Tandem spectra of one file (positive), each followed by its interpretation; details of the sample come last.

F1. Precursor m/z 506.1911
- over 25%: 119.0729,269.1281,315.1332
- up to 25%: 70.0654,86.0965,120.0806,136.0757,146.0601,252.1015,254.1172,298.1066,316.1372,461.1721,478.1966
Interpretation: Ion formula probably C27H28N3O7+. Class: Carboxylic acids and derivatives. Estimated probability 0.76. RT = 149 s.
Candidates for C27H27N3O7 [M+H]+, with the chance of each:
NC1Cc2ccc(O)c(c2)Oc2ccc(cc2)CC(C(=O)O)NC(=O)C(Cc2ccc(O)cc2)NC1=O (in silico) 0.12
not listed 0.88
Peak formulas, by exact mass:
478.1966 C26H28N3O6+ (CO lost)
461.1721 C26H25N2O6+ (CH3NO lost)
315.1332 C17H19N2O4+ (C10H9NO3 lost)
298.1066 C17H16NO4+
269.1281 C16H17N2O2+
254.1172 C16H16NO2+
252.1015 C16H14NO2+
146.0601 C9H8NO+
136.0757 C8H10NO+
120.0806 C8H10N+
119.0729 C8H9N+•
86.0965 C5H12N+
70.0654 C4H8N+

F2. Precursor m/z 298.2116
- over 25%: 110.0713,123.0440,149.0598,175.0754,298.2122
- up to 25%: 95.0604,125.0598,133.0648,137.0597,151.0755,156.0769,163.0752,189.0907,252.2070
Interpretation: Mass differences fit CH2O2 to 252.2070. By mass alone: 156.0769 C6H10N3O2+, 151.0755 C9H11O2+, 123.0440 C7H7O2+, 110.0713 C5H8N3+, 95.0604 C5H7N2+. Commonly read as 110.0713 (histidine immonium), though other structures fit. RT = 151 s

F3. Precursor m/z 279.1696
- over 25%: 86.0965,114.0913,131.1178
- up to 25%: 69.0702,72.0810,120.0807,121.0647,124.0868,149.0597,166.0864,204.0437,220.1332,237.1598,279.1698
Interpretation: Likely formula C15H22N2O3 ([M+H]+, ion C15H23N2O3+). Class: Carboxylic acids and derivatives. A better scan would help confirm this. Estimated probability 0.85. RT = 153 s.
Peak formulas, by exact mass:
279.1698 C15H23N2O3+ precursor
237.1598 C13H21N2O2+ (C2H2O lost)
220.1332 C13H18NO2+ (C2H5NO lost)
166.0864 C9H12NO2+ (C6H11NO lost)
149.0597 C9H9O2+ (C6H14N2O lost)
131.1178 C6H15N2O+ (C9H8O2 lost)
121.0647 C8H9O+ (C7H14N2O2 lost)
120.0807 C8H10N+ (C7H13NO3 lost)
114.0913 C6H12NO+ (C9H11NO2 lost)
86.0965 C5H12N+ (C10H11NO3 lost)
72.0810 C4H10N+
69.0702 C5H9+

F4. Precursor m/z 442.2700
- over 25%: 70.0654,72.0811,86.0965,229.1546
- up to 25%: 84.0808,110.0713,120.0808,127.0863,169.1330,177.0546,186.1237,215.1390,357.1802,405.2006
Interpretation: By mass alone: 127.0863 C6H11N2O+, 120.0808 C8H10N+, 110.0713 C5H8N3+, 86.0965 C5H12N+, 84.0808 C5H10N+, 72.0811 C4H10N+, 70.0654 C4H8N+. Commonly read as 86.0965 (leucine or isoleucine immonium), 70.0654 (proline immonium), though other structures fit. Ranked ion formulas (unconfirmed): C25H36N3O4+, score 0.36. RT = 153 s

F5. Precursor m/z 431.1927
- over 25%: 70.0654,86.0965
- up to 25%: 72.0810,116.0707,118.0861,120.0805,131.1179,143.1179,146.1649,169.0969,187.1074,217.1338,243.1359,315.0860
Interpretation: By mass alone: 169.0969 C8H13N2O2+, 146.1649 C7H20N3+, 143.1179 C7H15N2O+, 131.1179 C6H15N2O+, 120.0805 C8H10N+, 118.0861 C5H12NO2+, 116.0707 C5H10NO2+, 86.0965 C5H12N+, 72.0810 C4H10N+, 70.0654 C4H8N+. Commonly read as 120.0805 (phenylalanine immonium), 86.0965 (leucine or isoleucine immonium), 70.0654 (proline immonium), though other structures fit. Ranked ion formulas (unconfirmed): C21H27N4O6+, score 0.17. RT = 154 s

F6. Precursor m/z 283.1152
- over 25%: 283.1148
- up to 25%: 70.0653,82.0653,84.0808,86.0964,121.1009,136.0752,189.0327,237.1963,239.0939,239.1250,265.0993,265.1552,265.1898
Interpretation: Mass differences fit CO2 to 239.1250. By mass alone: 121.1009 C9H13+, 86.0964 C5H12N+, 84.0808 C5H10N+, 82.0653 C5H8N+, 70.0653 C4H8N+. Commonly read as 86.0964 (leucine or isoleucine immonium), 84.0808 (lysine or pipecolate immonium), 70.0653 (proline immonium), though other structures fit. RT = 159 s

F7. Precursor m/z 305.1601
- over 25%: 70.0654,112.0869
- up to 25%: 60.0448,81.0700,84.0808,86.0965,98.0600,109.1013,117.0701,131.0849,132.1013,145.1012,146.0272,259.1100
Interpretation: Ion formula probably C15H21N4O3+. Estimated probability 0.54. RT = 168 s.
Candidates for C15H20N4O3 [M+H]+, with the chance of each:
COc1cc(C=CC(=O)NC2CCCN2C(=N)N)ccc1O (in silico) 0.13
not listed 0.87
Peak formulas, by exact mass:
145.1012 C11H13+ (C4H8N4O3 lost)
131.0849 C10H11+ (C5H10N4O3 lost)
112.0869 C5H10N3+ (C10H11NO3 lost)
86.0965 C5H12N+
70.0654 C4H8N+
60.0448 C2H6NO+

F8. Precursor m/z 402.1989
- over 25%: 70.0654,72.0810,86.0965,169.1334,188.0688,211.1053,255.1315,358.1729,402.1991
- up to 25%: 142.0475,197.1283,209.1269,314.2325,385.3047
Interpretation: Likely formula C19H29N3O5 ([M+Na]+, ion C19H29N3NaO5+). A better scan would help confirm this. Estimated probability 0.92. RT = 172 s.
Candidates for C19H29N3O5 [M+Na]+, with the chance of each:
Thr-Ile-Phe, CCC(C)C(NC(=O)C(N)C(C)O)C(=O)NC(Cc1ccccc1)C(=O)O 0.10
not listed 0.90
Peak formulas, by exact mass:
402.1991 C19H29N3NaO5+ precursor
358.1729 C17H25N3NaO4+ (C2H4O lost)
255.1315 C10H20N2NaO4+ (C9H9NO lost)
211.1053 C8H16N2NaO3+ (C11H13NO2 lost)
209.1269 C9H18N2NaO2+ (C10H11NO3 lost)
197.1283 C10H17N2O2+
188.0688 C9H11NNaO2+
169.1334 C9H17N2O+
142.0475 C4H9NNaO3+
86.0965 C5H12N+
72.0810 C4H10N+
70.0654 C4H8N+

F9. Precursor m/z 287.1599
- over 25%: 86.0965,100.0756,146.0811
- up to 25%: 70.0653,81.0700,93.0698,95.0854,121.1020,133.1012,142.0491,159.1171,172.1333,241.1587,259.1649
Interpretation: Likely formula C13H22N2O5 ([M+H]+, ion C13H23N2O5+). Class: Carboxylic acids and derivatives. Estimated probability 0.76. RT = 181 s.
Peak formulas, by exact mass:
259.1649 C12H23N2O4+ (CO lost)
172.1333 C9H18NO2+ (C4H5NO3 lost)
159.1171 C12H15+ (CH8N2O5 lost)
146.0811 C6H12NO3+ (C7H11NO2 lost)
142.0491 C6H8NO3+ (C7H15NO2 lost)
133.1012 C10H13+ (C3H10N2O5 lost)
121.1020 C9H13+ (C4H10N2O5 lost)
100.0756 C5H10NO+ (C8H13NO4 lost)
95.0854 C7H11+ (C6H12N2O5 lost)
93.0698 C7H9+ (C6H14N2O5 lost)
86.0965 C5H12N+
81.0700 C6H9+
70.0653 C4H8N+

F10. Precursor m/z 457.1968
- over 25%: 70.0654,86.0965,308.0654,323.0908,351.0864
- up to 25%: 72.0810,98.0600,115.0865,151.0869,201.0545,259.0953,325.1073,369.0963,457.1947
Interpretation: By mass alone: 151.0869 C8H11N2O+, 115.0865 C5H11N2O+, 98.0600 C5H8NO+, 86.0965 C5H12N+, 72.0810 C4H10N+, 70.0654 C4H8N+. Commonly read as 86.0965 (leucine or isoleucine immonium), 70.0654 (proline immonium), though other structures fit. RT = 187 s

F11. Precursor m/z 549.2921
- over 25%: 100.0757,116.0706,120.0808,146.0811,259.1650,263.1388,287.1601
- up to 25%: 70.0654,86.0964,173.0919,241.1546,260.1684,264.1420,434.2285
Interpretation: Likely formula C27H40N4O8 ([M+H]+, ion C27H41N4O8+). Estimated probability 0.72. RT = 189 s.
Peak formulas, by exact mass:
434.2285 C22H32N3O6+ (C5H9NO2 lost)
287.1601 C13H23N2O5+
263.1388 C14H19N2O3+
259.1650 C12H23N2O4+
146.0811 C6H12NO3+
120.0808 C8H10N+
116.0706 C5H10NO2+
100.0757 C5H10NO+
86.0964 C5H12N+
70.0654 C4H8N+

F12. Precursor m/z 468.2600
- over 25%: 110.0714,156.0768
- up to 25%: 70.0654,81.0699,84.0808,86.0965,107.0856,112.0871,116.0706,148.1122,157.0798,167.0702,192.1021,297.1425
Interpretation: By mass alone: 156.0768 C6H10N3O2+, 148.1122 C10H14N+, 116.0706 C5H10NO2+, 110.0714 C5H8N3+, 86.0965 C5H12N+, 84.0808 C5H10N+, 70.0654 C4H8N+. Commonly read as 110.0714 (histidine immonium), 84.0808 (lysine or pipecolate immonium), 70.0654 (proline immonium), though other structures fit. Ranked ion formulas (unconfirmed): C25H34N5O4+, score 0.31. RT = 197 s

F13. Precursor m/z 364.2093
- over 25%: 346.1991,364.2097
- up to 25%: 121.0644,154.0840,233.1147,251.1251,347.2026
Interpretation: Likely formula C18H31NO5 ([M+Na]+, ion C18H31NNaO5+). Estimated probability 0.80. RT = 199 s.
Peak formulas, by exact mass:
364.2097 C18H31NNaO5+ precursor
346.1991 C18H29NNaO4+ (H2O lost)
251.1251 C12H20NaO4+ (C6H11NO lost)
233.1147 C12H18NaO3+ (C6H13NO2 lost)
154.0840 C6H13NNaO2+

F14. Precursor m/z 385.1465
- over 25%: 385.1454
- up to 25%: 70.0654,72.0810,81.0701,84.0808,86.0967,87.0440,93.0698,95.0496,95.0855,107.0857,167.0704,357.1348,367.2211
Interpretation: By mass alone: 167.0704 C9H11O3+, 107.0857 C8H11+, 95.0855 C7H11+, 95.0496 C6H7O+, 93.0698 C7H9+, 87.0440 C4H7O2+, 86.0967 C5H12N+, 84.0808 C5H10N+, 81.0701 C6H9+, 72.0810 C4H10N+, 70.0654 C4H8N+. Commonly read as 86.0967 (leucine or isoleucine immonium), 84.0808 (lysine or pipecolate immonium), 70.0654 (proline immonium), though other structures fit. RT = 207 s

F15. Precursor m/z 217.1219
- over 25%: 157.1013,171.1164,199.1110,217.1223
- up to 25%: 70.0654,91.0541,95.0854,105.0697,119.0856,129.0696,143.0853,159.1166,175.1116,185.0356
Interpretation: Mass differences fit H2O to 199.1110, C2H2O to 175.1116, CH2O2 to 171.1164, C2H4O2 to 157.1013. By mass alone: 171.1164 C13H15+, 159.1166 C12H15+, 157.1013 C12H13+, 143.0853 C11H11+, 129.0696 C10H9+, 119.0856 C9H11+, 105.0697 C8H9+, 95.0854 C7H11+, 91.0541 C7H7+, 70.0654 C4H8N+. Commonly read as 91.0541 (benzyl or tropylium), 70.0654 (proline immonium), though other structures fit. RT = 207 s

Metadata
Source: Homo sapiens
Instrument: Q Exactive
Preparation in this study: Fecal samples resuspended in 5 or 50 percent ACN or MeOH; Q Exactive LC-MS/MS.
Run details: extract: 5% methanol; material: feces
Dataset: Fecal characterization test dataset
Tags: feces
